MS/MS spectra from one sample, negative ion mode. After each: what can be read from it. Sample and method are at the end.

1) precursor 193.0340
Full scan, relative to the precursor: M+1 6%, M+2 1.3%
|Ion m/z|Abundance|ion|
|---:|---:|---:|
|113.0228|1000|C5H5O3- (CH4O4 lost)|
|72.9915|966|C2HO3- (C4H8O4 lost)|
|59.0123|947|C2H3O2- (C4H6O5 lost)|
|85.0279|590|C4H5O2- (C2H4O5 lost)|
|71.0123|492|C3H3O2- (C3H6O5 lost)|
|73.0279|368|C3H5O2- (C3H4O5 lost)|
|101.0228|319|C4H5O3- (C2H4O4 lost)|
|103.0021|236|C3H3O4- (C3H6O3 lost)|
|89.0228|200|C3H5O3- (C3H4O4 lost)|
|193.0339|175|C6H9O7- precursor|
Assignment: Tentatively 2,3,4,5-tetrahydroxy-6-oxohexanoic acid, O=CC(O)C(O)C(O)C(O)C(=O)O or a related isomer (C6H10O7, [M-H]-). Likely class: Organooxygen compounds. Estimated probability 0.63. Eluted at 579 s. Collision energy 30.
Possible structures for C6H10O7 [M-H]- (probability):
0.63 2,3,4,5-tetrahydroxy-6-oxohexanoic acid, O=CC(O)C(O)C(O)C(O)C(=O)O
0.15 Glucuronic acid, O=C(O)C1OC(O)C(O)C(O)C1O
0.04 2,3,4-trihydroxy-3-(hydroxymethyl)-5-oxopentanoic acid, O=CC(O)C(O)(CO)C(O)C(=O)O
0.18 something else

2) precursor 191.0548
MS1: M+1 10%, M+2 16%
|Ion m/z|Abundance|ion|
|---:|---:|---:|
|191.0546|1000|C7H11O6- precursor|
|111.0073|128|C5H3O3- (C2H8O3 lost)|
|85.0279|123|C4H5O2- (C3H6O4 lost)|
|102.9473|104||
|131.0446|101||
|87.0075|80|C3H3O3- (C4H8O3 lost)|
|161.0551|66||
|146.9381|20||
|93.0329|16|C6H5O- (CH6O5 lost)|
|71.0120|11|C3H3O2- (C4H8O4 lost)|
Assignment: Likely Quinic acid, O=C(O)C1(O)CC(O)C(O)C(O)C1 or a close isomer (C7H12O6, [M-H]-). Likely class: Organooxygen compounds. Estimated probability 0.75. Eluted at 580 s. Collision energy 30.
Possible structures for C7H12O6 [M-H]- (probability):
0.40 Quinic acid, O=C(O)C1(O)CC(O)C(O)C(O)C1
0.05 2,4,5-trihydroxy-6-methyloxane-2-carboxylic acid, CC1OC(O)(C(=O)O)CC(O)C1O
0.55 something else

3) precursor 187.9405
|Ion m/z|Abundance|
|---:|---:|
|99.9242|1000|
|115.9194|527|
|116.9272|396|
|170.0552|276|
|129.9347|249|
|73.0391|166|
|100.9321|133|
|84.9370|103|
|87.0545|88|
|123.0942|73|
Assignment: Reads as metal adduct ion. Estimated probability 0.68. Eluted at 580 s. Collision energy 30.

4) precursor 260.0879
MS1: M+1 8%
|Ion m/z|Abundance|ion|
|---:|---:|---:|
|145.0602|1000|C5H9N2O3- (C4H5NO3 lost)|
|113.0340|866|C4H5N2O2- (C5H9NO4 lost)|
|242.0775|721|C9H12N3O5- (H2O lost)|
|96.0076|577|C4H2NO2- (C5H12N2O4 lost)|
|128.0339|230|C5H6NO3- (C4H8N2O3 lost)|
|260.0882|171|C9H14N3O6- precursor|
|127.0500|161|C5H7N2O2- (C4H7NO4 lost)|
|225.0505|96|C9H9N2O5- (H2O + NH3 lost)|
|84.0439|77|C4H6NO- (C5H8N2O5 lost)|
|131.0444|67|C4H7N2O3- (C5H7NO3 lost)|
Assignment: C9H14N3O6-; most likely C9H15N3O6 as [M-H]-. No structure assigned. Likely class: Carboxylic acids and derivatives. Estimated probability 0.99. Eluted at 582 s. Collision energy 30.
Possible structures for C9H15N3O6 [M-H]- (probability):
0.29 aspartylglutamine, NC(=O)CCC(NC(=O)C(N)CC(=O)O)C(=O)O
0.13 glu-asn, NC(=O)CC(NC(=O)C(N)CCC(=O)O)C(=O)O
0.58 something else

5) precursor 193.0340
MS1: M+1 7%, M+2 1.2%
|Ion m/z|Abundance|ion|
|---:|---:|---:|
|113.0229|1000|C5H5O3- (CH4O4 lost)|
|72.9916|925|C2HO3- (C4H8O4 lost)|
|59.0123|913|C2H3O2- (C4H6O5 lost)|
|85.0279|589|C4H5O2- (C2H4O5 lost)|
|71.0123|468|C3H3O2- (C3H6O5 lost)|
|73.0280|296|C3H5O2- (C3H4O5 lost)|
|101.0228|292|C4H5O3- (C2H4O4 lost)|
|103.0021|219|C3H3O4- (C3H6O3 lost)|
|89.0229|182|C3H5O3- (C3H4O4 lost)|
|193.0343|156|C6H9O7- precursor|
Assignment: Tentatively 2,3,4,5-tetrahydroxy-6-oxohexanoic acid, O=CC(O)C(O)C(O)C(O)C(=O)O or a related isomer (C6H10O7, [M-H]-). Likely class: Organooxygen compounds. Estimated probability 0.63. Eluted at 583 s. Collision energy 30.
Possible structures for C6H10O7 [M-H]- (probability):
0.63 2,3,4,5-tetrahydroxy-6-oxohexanoic acid, O=CC(O)C(O)C(O)C(O)C(=O)O
0.15 Glucuronic acid, O=C(O)C1OC(O)C(O)C(O)C1O
0.04 2,3,4-trihydroxy-3-(hydroxymethyl)-5-oxopentanoic acid, O=CC(O)C(O)(CO)C(O)C(=O)O
0.18 something else

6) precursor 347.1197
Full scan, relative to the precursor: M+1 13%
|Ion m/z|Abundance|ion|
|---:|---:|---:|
|347.1195|1000|C12H19N4O8- precursor|
|201.0982|643|C7H13N4O3- (C5H6O5 lost)|
|231.1087|492||
|232.0933|432||
|115.0024|414|C4H3O4-|
|132.0285|295|C4H6NO4-|
|199.1390|151||
|199.1589|120||
|184.0723|120||
|127.0500|111|C5H7N2O2-|
Assignment: Ion formula probably C12H19N4O8-. Estimated probability 0.51. Eluted at 583 s. Collision energy 30.

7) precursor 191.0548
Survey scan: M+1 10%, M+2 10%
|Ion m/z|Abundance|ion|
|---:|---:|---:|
|191.0547|1000|C7H11O6- precursor|
|111.0072|257|C5H3O3- (C2H8O3 lost)|
|102.9471|146||
|85.0280|133|C4H5O2- (C3H6O4 lost)|
|87.0073|97|C3H3O3- (C4H8O3 lost)|
|131.0448|27||
|146.9371|24||
|161.0554|21||
|127.0385|18|C6H7O3- (CH2O2 + H2O lost)|
|57.9894|12||
Assignment: Likely Quinic acid, O=C(O)C1(O)CC(O)C(O)C(O)C1 or a close isomer (C7H12O6, [M-H]-). Likely class: Organooxygen compounds. Estimated probability 0.78. Eluted at 583 s. Collision energy 30.
Possible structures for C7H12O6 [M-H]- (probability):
0.41 Quinic acid, O=C(O)C1(O)CC(O)C(O)C(O)C1
0.05 2,4,5-trihydroxy-6-methyloxane-2-carboxylic acid, CC1OC(O)(C(=O)O)CC(O)C1O
0.54 something else

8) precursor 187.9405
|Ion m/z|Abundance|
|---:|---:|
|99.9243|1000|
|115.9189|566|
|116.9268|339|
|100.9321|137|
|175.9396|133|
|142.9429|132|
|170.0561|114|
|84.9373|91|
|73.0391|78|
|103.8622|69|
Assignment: Reads as metal adduct ion. Estimated probability 0.68. Eluted at 584 s. Collision energy 30.

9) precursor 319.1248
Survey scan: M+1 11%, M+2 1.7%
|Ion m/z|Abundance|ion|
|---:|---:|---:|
|130.0607|1000|C4H8N3O2- (C7H11NO5 lost)|
|319.1251|584|C11H19N4O7- precursor|
|114.0181|489|C4H4NO3-|
|131.0448|431|C4H7N2O3- (C7H12N2O4 lost)|
|289.1158|395||
|96.0075|318|C4H2NO2-|
|204.0970|211|C7H14N3O4- (C4H5NO3 lost)|
|174.0872|184|C6H12N3O3- (C5H7NO4 lost)|
|301.1144|62|C11H17N4O6- (H2O lost)|
|209.8384|56||
Assignment: Ion formula probably C11H19N4O7-. Estimated probability 0.60. Eluted at 584 s. Collision energy 30.
Possible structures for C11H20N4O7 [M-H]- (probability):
0.10 Thr-Ser-Asn, CC(O)C(N)C(=O)NC(CO)C(=O)NC(CC(N)=O)C(=O)O
0.08 Ser-Thr-Asn, CC(O)C(NC(=O)C(N)CO)C(=O)NC(CC(N)=O)C(=O)O
0.04 NC(=O)CC(NC(=O)C(CO)NC(=O)C(N)CCO)C(=O)O (in silico)
0.78 something else

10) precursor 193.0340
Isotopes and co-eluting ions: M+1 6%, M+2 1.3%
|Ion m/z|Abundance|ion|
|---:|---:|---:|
|113.0228|1000|C5H5O3- (CH4O4 lost)|
|59.0123|971|C2H3O2- (C4H6O5 lost)|
|72.9915|966|C2HO3- (C4H8O4 lost)|
|85.0279|622|C4H5O2- (C2H4O5 lost)|
|71.0123|529|C3H3O2- (C3H6O5 lost)|
|73.0279|344|C3H5O2- (C3H4O5 lost)|
|101.0228|332|C4H5O3- (C2H4O4 lost)|
|103.0020|223|C3H3O4- (C3H6O3 lost)|
|89.0228|193|C3H5O3- (C3H4O4 lost)|
|193.0340|167|C6H9O7- precursor|
Assignment: Tentatively 2,3,4,5-tetrahydroxy-6-oxohexanoic acid, O=CC(O)C(O)C(O)C(O)C(=O)O or a related isomer (C6H10O7, [M-H]-). Likely class: Organooxygen compounds. Estimated probability 0.63. Eluted at 586 s. Collision energy 30.
Possible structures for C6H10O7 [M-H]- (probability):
0.63 2,3,4,5-tetrahydroxy-6-oxohexanoic acid, O=CC(O)C(O)C(O)C(O)C(=O)O
0.15 Glucuronic acid, O=C(O)C1OC(O)C(O)C(O)C1O
0.04 2,3,4-trihydroxy-3-(hydroxymethyl)-5-oxopentanoic acid, O=CC(O)C(O)(CO)C(O)C(=O)O
0.18 something else

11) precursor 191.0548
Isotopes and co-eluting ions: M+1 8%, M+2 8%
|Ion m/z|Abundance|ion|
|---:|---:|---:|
|191.0547|1000|C7H11O6- precursor|
|102.9471|243||
|111.0071|189|C5H3O3- (C2H8O3 lost)|
|85.0279|130|C4H5O2- (C3H6O4 lost)|
|87.0075|80|C3H3O3- (C4H8O3 lost)|
|146.9371|51||
|173.0443|20|C7H9O5- (H2O lost)|
|131.0450|19||
|127.0385|18|C6H7O3- (CH2O2 + H2O lost)|
|58.9573|15||
Assignment: The ion is C7H11O6-. Likely class: Organooxygen compounds. Estimated probability 1.00. Eluted at 587 s. Collision energy 30.

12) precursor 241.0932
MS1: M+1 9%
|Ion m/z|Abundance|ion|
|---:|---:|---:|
|211.0824|1000|C8H11N4O3- (CH2O lost)|
|74.0232|654|C2H4NO2- (C7H9N3O2 lost)|
|241.0930|648|C9H13N4O4- precursor|
|167.0926|329|C7H11N4O- (C2H2O3 lost)|
|173.1032|306||
|154.0614|306|C6H8N3O2- (C3H5NO2 lost)|
|131.0808|255|C5H11N2O2- (C4H2N2O2 lost)|
|179.0931|141|C8H11N4O- (CH2O3 lost)|
|81.0443|89|C4H5N2- (C5H8N2O4 lost)|
|104.0340|76|C3H6NO3- (C6H7N3O lost)|
Assignment: Likely Histidylserine, NC(Cc1c[nH]cn1)C(=O)NC(CO)C(=O)O or a close isomer (C9H14N4O4, [M-H]-). Likely class: Carboxylic acids and derivatives. Estimated probability 0.88. Eluted at 587 s. Collision energy 30.
Possible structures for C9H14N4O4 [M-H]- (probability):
0.49 Histidylserine, NC(Cc1c[nH]cn1)C(=O)NC(CO)C(=O)O
0.51 something else

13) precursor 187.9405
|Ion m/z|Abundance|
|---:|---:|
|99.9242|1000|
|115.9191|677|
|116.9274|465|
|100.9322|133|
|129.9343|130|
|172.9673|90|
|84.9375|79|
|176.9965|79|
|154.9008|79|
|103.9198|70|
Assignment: Reads as inorganic or metal-containing ion. Estimated probability 0.80. Eluted at 587 s. Collision energy 30.

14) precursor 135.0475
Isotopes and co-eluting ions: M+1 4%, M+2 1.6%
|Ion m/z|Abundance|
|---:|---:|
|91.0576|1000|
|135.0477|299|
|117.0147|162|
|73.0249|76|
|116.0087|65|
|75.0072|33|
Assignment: Losses from the precursor: CO2 to 91.0576. Ranked ion formulas (unconfirmed): C5H11O2S-, score 0.10. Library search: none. Eluted at 588 s. Collision energy 30.

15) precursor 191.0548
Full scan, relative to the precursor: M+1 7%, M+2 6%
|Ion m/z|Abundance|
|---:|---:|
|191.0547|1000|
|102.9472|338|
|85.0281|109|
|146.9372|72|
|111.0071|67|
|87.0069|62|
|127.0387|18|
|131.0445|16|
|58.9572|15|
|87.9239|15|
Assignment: The ion is C7H11O6-. Eluted at 590 s. Collision energy 30.

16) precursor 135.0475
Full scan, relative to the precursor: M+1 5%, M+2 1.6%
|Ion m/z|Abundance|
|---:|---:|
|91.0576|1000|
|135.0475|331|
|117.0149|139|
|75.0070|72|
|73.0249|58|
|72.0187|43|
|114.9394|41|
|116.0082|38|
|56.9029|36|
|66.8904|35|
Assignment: Losses from the precursor: CO2 to 91.0576. Formula: undetermined. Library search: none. Eluted at 591 s. Collision energy 30.

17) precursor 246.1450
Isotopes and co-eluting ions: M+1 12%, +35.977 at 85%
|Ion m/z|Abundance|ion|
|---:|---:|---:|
|202.1185|1000|C8H16N3O3- (C2H4O lost)|
|246.1451|258|C10H20N3O4- precursor|
|158.1283|254|C7H16N3O- (C3H4O3 lost)|
|145.0967|248|C6H13N2O2- (C4H7NO2 lost)|
|184.1075|125|C8H14N3O2- (C2H6O2 lost)|
|74.0231|111|C2H4NO2- (C8H16N2O2 lost)|
Assignment: Likely Lysyl threonine, CC(O)C(NC(=O)C(N)CCCCN)C(=O)O or a close isomer (C10H21N3O4, [M-H]-). Likely class: Carboxylic acids and derivatives. Estimated probability 0.72. Eluted at 592 s. Collision energy 30.
Possible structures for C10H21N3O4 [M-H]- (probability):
0.72 Lysyl threonine, CC(O)C(NC(=O)C(N)CCCCN)C(=O)O
0.28 something else

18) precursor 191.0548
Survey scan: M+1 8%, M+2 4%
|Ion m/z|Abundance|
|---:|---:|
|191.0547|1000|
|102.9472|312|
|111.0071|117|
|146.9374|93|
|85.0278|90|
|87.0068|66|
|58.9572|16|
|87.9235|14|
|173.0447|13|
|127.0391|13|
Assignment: The ion is C7H11O6-. Eluted at 593 s. Collision energy 30.

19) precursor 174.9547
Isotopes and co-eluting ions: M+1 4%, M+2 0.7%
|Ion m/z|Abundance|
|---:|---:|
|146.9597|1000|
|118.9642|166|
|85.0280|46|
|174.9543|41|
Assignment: Reads as inorganic or metal-containing ion. A better scan would help confirm this. Estimated probability 0.78. Eluted at 594 s. Collision energy 30.

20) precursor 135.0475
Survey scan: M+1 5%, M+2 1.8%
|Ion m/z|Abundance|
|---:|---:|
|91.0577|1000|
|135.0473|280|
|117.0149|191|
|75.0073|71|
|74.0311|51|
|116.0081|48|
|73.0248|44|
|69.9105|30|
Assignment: Losses from the precursor: CO2 to 91.0577. Ranked ion formulas (unconfirmed): C5H11O2S-, score 0.09. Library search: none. Eluted at 595 s. Collision energy 30.

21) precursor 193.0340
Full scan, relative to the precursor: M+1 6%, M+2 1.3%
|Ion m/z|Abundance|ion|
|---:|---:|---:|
|113.0228|1000|C5H5O3- (CH4O4 lost)|
|59.0123|952|C2H3O2- (C4H6O5 lost)|
|72.9915|902|C2HO3- (C4H8O4 lost)|
|85.0279|578|C4H5O2- (C2H4O5 lost)|
|71.0123|480|C3H3O2- (C3H6O5 lost)|
|73.0279|314|C3H5O2- (C3H4O5 lost)|
|101.0226|258|C4H5O3- (C2H4O4 lost)|
|103.0021|230|C3H3O4- (C3H6O3 lost)|
|89.0228|198|C3H5O3- (C3H4O4 lost)|
|193.0342|174|C6H9O7- precursor|
Assignment: Tentatively 2,3,4,5-tetrahydroxy-6-oxohexanoic acid, O=CC(O)C(O)C(O)C(O)C(=O)O or a related isomer (C6H10O7, [M-H]-). Likely class: Organooxygen compounds. Estimated probability 0.63. Eluted at 595 s. Collision energy 30.
Possible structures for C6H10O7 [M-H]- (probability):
0.63 2,3,4,5-tetrahydroxy-6-oxohexanoic acid, O=CC(O)C(O)C(O)C(O)C(=O)O
0.15 Glucuronic acid, O=C(O)C1OC(O)C(O)C(O)C1O
0.04 2,3,4-trihydroxy-3-(hydroxymethyl)-5-oxopentanoic acid, O=CC(O)C(O)(CO)C(O)C(=O)O
0.18 something else

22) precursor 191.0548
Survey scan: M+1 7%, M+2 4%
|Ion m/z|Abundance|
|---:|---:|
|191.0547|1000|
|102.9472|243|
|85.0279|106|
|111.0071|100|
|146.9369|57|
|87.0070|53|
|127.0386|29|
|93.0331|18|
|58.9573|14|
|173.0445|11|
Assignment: The ion is C7H11O6-. Eluted at 596 s. Collision energy 30.

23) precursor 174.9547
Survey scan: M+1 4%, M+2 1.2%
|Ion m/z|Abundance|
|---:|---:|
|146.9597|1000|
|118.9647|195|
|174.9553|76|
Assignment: Reads as inorganic or metal-containing ion. A better scan would help confirm this. Estimated probability 0.78. Eluted at 598 s. Collision energy 30.

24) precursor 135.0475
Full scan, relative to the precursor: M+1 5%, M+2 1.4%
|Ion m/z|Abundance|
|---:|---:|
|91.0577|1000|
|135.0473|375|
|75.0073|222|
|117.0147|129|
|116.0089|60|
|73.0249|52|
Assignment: Losses from the precursor: CO2 to 91.0577. Ranked ion formulas (unconfirmed): C5H11O2S-, score 0.11. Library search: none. Eluted at 598 s. Collision energy 30.

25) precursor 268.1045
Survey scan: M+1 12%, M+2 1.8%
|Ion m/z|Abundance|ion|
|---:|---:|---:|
|154.0605|1000|C6H8N3O2- (C4H6N2O2 lost)|
|268.1042|954|C10H14N5O4- precursor|
|251.0778|343|C10H11N4O4- (NH3 lost)|
|153.0765|288|C6H9N4O- (C4H5NO3 lost)|
|110.0710|183|C5H8N3- (C5H6N2O4 lost)|
|96.0075|170|C4H2NO2- (C6H12N4O2 lost)|
|113.0339|160|C4H5N2O2- (C6H9N3O2 lost)|
|108.0550|146|C5H6N3- (C5H8N2O4 lost)|
|190.0604|132|C9H8N3O2- (CH6N2O2 lost)|
|82.0267|87||
Assignment: Tentatively Asparaginyl-Histidine, NC(=O)CC(N)C(=O)NC(Cc1c[nH]cn1)C(=O)O or a related isomer (C10H15N5O4, [M-H]-). Likely class: Carboxylic acids and derivatives. Estimated probability 0.57. Eluted at 598 s. Collision energy 30.
Possible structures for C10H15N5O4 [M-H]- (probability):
0.57 Asparaginyl-Histidine, NC(=O)CC(N)C(=O)NC(Cc1c[nH]cn1)C(=O)O
0.43 something else

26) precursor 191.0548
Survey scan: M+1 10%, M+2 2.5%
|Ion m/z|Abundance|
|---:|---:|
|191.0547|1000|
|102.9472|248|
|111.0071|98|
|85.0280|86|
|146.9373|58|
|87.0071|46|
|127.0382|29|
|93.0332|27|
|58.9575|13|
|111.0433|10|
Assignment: The ion is C7H11O6-. Eluted at 600 s. Collision energy 30.

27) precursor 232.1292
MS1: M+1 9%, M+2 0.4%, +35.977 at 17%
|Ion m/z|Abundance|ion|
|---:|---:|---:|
|202.1185|1000|C8H16N3O3- (CH2O lost)|
|232.1290|517|C9H18N3O4- precursor|
|145.0967|365|C6H13N2O2- (C3H5NO2 lost)|
|158.1282|280|C7H16N3O- (C2H2O3 lost)|
|175.9397|140||
|99.9243|123||
|170.1283|116|C8H16N3O- (CH2O3 lost)|
|187.9407|92||
|115.9190|90||
|116.9268|73||
Assignment: Tentatively Seryl-lysine, NCCCCC(NC(=O)C(N)CO)C(=O)O or a related isomer (C9H19N3O4, [M-H]-). Likely class: Carboxylic acids and derivatives. Estimated probability 0.68. Eluted at 600 s. Collision energy 30.
Possible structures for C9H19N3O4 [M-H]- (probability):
0.68 Seryl-lysine, NCCCCC(NC(=O)C(N)CO)C(=O)O
0.32 something else

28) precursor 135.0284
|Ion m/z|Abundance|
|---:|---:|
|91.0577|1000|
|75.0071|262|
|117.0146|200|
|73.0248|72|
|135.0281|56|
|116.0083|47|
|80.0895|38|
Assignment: The ion is C4H7O5-. A better scan would help confirm this. The spectrum may be mixed. Eluted at 601 s. Collision energy 30.

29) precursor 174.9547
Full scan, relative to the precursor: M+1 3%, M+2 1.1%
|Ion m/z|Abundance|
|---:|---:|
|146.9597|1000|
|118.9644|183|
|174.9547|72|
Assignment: Reads as inorganic or metal-containing ion. A better scan would help confirm this. Estimated probability 0.78. Eluted at 601 s. Collision energy 30.

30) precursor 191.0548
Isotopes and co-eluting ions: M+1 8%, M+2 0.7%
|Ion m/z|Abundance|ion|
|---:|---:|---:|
|191.0547|1000|C7H11O6- precursor|
|111.0072|277|C5H3O3- (C2H8O3 lost)|
|102.9472|239||
|85.0281|142|C4H5O2- (C3H6O4 lost)|
|87.0072|131|C3H3O3- (C4H8O3 lost)|
|146.9371|48||
|127.0385|18|C6H7O3- (CH2O2 + H2O lost)|
|93.0331|17|C6H5O- (CH6O5 lost)|
|58.9573|12||
|87.9236|11||
Assignment: Likely Quinic acid, O=C(O)C1(O)CC(O)C(O)C(O)C1 (C7H12O6, [M-H]-). Likely class: Organooxygen compounds. Estimated probability 0.88. Eluted at 603 s. Collision energy 30.
Possible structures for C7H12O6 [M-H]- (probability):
0.88 Quinic acid, O=C(O)C1(O)CC(O)C(O)C(O)C1
0.12 something else

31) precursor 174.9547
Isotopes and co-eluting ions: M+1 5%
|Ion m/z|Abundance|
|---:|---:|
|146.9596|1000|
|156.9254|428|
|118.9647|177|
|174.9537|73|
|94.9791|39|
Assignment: Reads as inorganic or metal-containing ion. Estimated probability 0.80. Eluted at 604 s. Collision energy 30.

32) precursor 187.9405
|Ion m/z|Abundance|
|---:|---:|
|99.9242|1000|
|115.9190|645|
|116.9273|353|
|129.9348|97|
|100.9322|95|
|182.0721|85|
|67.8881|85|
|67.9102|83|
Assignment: Reads as inorganic or metal-containing ion. Estimated probability 0.80. Eluted at 604 s. Collision energy 30.

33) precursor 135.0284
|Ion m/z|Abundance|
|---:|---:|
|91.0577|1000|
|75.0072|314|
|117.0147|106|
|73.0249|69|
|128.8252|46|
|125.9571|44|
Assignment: The ion is C4H7O5-. A better scan would help confirm this. The spectrum may be mixed. Eluted at 604 s. Collision energy 30.

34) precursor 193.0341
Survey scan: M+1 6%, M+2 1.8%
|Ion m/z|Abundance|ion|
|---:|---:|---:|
|113.0228|1000|C5H5O3- (CH4O4 lost)|
|72.9915|952|C2HO3- (C4H8O4 lost)|
|59.0123|932|C2H3O2- (C4H6O5 lost)|
|85.0279|606|C4H5O2- (C2H4O5 lost)|
|71.0123|481|C3H3O2- (C3H6O5 lost)|
|101.0229|352|C4H5O3- (C2H4O4 lost)|
|73.0279|305|C3H5O2- (C3H4O5 lost)|
|103.0023|244|C3H3O4- (C3H6O3 lost)|
|89.0226|163|C3H5O3- (C3H4O4 lost)|
|193.0335|162|C6H9O7- precursor|
Assignment: Tentatively 2,3,4,5-tetrahydroxy-6-oxohexanoic acid, O=CC(O)C(O)C(O)C(O)C(=O)O or a related isomer (C6H10O7, [M-H]-). Likely class: Organooxygen compounds. Estimated probability 0.63. Eluted at 605 s. Collision energy 30.
Possible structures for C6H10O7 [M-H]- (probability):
0.63 2,3,4,5-tetrahydroxy-6-oxohexanoic acid, O=CC(O)C(O)C(O)C(O)C(=O)O
0.15 Glucuronic acid, O=C(O)C1OC(O)C(O)C(O)C1O
0.04 2,3,4-trihydroxy-3-(hydroxymethyl)-5-oxopentanoic acid, O=CC(O)C(O)(CO)C(O)C(=O)O
0.18 something else

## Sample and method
Organism: Homo sapiens
MS platform: Thermo Q Exactive Plus Orbitrap
Material: jejunum lumen supernatant
Time: time point 3
Method: HILIC, negative mode
Sample: factor: Time point 3
Data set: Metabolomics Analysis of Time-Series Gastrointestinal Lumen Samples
